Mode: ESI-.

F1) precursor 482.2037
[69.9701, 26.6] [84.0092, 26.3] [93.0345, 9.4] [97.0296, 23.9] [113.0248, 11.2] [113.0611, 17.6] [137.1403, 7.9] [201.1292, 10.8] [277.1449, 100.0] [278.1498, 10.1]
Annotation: Ranked ion formulas (unconfirmed): C23H32NO10- (score 0.84, explains 64%). The first would be C23H33NO10 as [M-H]-. Under C23H32NO10-: peaks explained: 277.1449 C16H21O4-, 201.1292 C14H17O-, 113.0611 C6H9O2-, 113.0248 C5H5O3-, 97.0296 C5H5O2-, 93.0345 C6H5O-, 84.0092 C3H2NO2-. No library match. Energy setting: 27.5.

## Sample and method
Organism listed for the study: Schisandra chinensis
Acquired on: Q Exactive
Project: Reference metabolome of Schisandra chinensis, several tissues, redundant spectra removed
